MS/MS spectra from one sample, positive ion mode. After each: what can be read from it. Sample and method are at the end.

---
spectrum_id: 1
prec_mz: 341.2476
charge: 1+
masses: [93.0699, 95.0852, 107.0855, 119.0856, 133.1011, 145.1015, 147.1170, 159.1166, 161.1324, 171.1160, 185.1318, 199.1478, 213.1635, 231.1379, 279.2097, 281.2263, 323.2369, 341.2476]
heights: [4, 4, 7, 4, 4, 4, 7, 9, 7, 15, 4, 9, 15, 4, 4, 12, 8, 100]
ion: ["C7H9+", "C7H11+", "C8H11+", "C9H11+", "C10H13+", "C11H13+", "C11H15+", "C12H15+", "C12H17+", "C13H15+", "C14H17+", "C15H19+", "C16H21+", "C15H19O2+", "C21H27+", "C21H29+", "C23H31O+", "precursor"]
Annotation: Likely formula C23H36O4 ([M+H-2H2O]+, ion C23H33O2+). Confidence 0.84. RT = 274 s.
Candidates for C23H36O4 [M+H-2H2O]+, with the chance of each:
- CC(CC(=O)O)C1CCC2C3C=CC4CC(O)CCC4(C)C3CC(O)C12C 8%
- CC(CC(=O)O)C1C=CC2C3C(O)CC4CC(O)CCC4(C)C3CCC12C (in silico) 3%
- something else 89%

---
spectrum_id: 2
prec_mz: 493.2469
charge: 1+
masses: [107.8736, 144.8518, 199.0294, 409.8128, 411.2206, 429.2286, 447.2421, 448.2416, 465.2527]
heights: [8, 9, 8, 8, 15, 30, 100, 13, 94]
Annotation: Mass differences fit CO to 465.2527, CH2O2 to 447.2421. Tentative formulas, best first: C32H33N2O3+ (score 0.29, explains 72%). RT = 270 s

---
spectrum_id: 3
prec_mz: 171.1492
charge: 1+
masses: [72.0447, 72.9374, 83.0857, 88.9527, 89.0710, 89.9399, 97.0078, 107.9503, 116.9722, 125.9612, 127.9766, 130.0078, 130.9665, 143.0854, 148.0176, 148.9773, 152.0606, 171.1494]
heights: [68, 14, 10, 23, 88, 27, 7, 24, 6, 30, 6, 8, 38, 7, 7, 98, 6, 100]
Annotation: Tentative composition C9H19N2O+. RT = 285 s

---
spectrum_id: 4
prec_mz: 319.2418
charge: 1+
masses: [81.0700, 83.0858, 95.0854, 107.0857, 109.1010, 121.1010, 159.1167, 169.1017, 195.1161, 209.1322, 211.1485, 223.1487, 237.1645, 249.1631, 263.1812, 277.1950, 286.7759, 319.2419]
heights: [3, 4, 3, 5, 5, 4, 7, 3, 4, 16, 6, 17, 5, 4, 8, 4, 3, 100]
ion: ["C6H9+", "C6H11+", "C7H11+", "C8H11+", "C8H13+", "C9H13+", "C12H15+", "C13H13+", "C15H15+", "C16H17+", "C16H19+", "C17H19+", "C18H21+", "C19H21+", null, "C21H25+", null, "precursor"]
Annotation: Tentative composition C24H31+. This scan alone may not settle the call. Confidence 0.73. RT = 274 s

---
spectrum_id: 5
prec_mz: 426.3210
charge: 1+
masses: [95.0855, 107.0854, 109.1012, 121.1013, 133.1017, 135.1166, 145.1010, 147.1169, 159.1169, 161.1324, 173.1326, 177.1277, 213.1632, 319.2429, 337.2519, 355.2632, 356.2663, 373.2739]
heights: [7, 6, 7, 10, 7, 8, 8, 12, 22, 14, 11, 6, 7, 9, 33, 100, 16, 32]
ion: ["C7H11+", "C8H11+", "C8H13+", "C9H13+", "C10H13+", "C10H15+", "C11H13+", "C11H15+", "C12H15+", "C12H17+", "C13H17+", "C12H17O+", "C16H21+", null, "C24H33O+", "C24H35O2+", null, "C24H37O3+"]
Annotation: [M+NH4]+ of C24H40O5, probably Muricholic acid, CC(CCC(=O)O)C1CCC2C3C(O)C(O)C4CC(O)CCC4(C)C3CCC12C. Class: Steroids and steroid derivatives. Confidence 0.73. RT = 271 s.
Candidates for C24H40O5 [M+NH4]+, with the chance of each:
- Muricholic acid, CC(CCC(=O)O)C1CCC2C3C(O)C(O)C4CC(O)CCC4(C)C3CCC12C 73%
- CC(CCC(=O)O)C1CCC2C3C(O)CC4CC(O)CCC4(C)C3C(O)CC12C 5%
- something else 22%

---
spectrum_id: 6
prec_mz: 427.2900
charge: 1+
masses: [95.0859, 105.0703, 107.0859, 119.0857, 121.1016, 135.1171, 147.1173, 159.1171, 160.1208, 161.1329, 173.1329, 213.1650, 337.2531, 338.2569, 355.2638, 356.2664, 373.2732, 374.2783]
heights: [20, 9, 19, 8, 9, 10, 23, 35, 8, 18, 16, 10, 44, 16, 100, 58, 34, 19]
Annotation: Fragments with one fitting formula: 173.1329 C13H17+, 161.1329 C12H17+, 159.1171 C12H15+, 147.1173 C11H15+, 135.1171 C10H15+, 121.1016 C9H13+, 119.0857 C9H11+, 107.0859 C8H11+, 105.0703 C8H9+, 95.0859 C7H11+. RT = 270 s

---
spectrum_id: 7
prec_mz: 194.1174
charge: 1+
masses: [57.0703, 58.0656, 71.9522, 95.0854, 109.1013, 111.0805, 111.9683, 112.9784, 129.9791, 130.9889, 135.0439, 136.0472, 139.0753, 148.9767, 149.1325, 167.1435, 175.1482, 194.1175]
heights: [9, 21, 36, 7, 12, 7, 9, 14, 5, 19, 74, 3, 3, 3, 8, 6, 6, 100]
ion: ["C4H9+", "C3H8N+", null, "C7H11+", "C8H13+", "C7H11O+", null, null, null, null, "C8H7O2+", null, "C8H11O2+", null, null, null, null, "precursor"]
Annotation: Likely formula C11H16NO2 ([M]+, ion C11H16NO2+). Confidence 0.78. RT = 287 s.
Candidates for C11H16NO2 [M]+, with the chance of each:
- (4-carboxyphenyl)methyl-trimethylazanium, C[N+](C)(C)Cc1ccc(C(=O)O)cc1 48%
- (3-carboxyphenyl)methyl-trimethylazanium, C[N+](C)(C)Cc1cccc(C(=O)O)c1 3%
- something else 49%

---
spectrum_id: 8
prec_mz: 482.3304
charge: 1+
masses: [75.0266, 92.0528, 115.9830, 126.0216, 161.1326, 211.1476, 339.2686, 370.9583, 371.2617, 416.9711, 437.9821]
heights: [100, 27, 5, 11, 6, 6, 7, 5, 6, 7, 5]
ion: ["C3H7S+", "C3H10NS+", null, "C2H8NO3S+", "C12H17+", "C16H19+", "C24H35O+", null, "C21H39O3S+", null, null]
Annotation: [M+H]+ of C27H47NO4S; a weak lead is CSCCNC(=O)CCC(C)C1CCC2C3C(O)C(O)C4CC(O)CCC4(C)C3CCC12C or something close to it. Confidence 0.51. RT = 281 s.
Candidates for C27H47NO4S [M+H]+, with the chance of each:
- CSCCNC(=O)CCC(C)C1CCC2C3C(O)C(O)C4CC(O)CCC4(C)C3CCC12C 36%
- CSCCNC(=O)CCC(C)C1CCC2C3C(O)CC4CC(O)CCC4(C)C3CC(O)C12C 23%
- CSCCNC1CCC2(C)C(C1)CC(O)C1C2CC(O)C2(C)C(C(C)CCC(=O)O)CCC12 4%
- something else 37%

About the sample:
Organism or sample type: Rattus
Instrument: Q Exactive
Preparation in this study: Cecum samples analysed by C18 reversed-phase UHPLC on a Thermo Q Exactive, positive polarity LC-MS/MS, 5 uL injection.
Material: cecum
Method: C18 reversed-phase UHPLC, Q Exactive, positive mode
Title: SEED - Rat Cecum
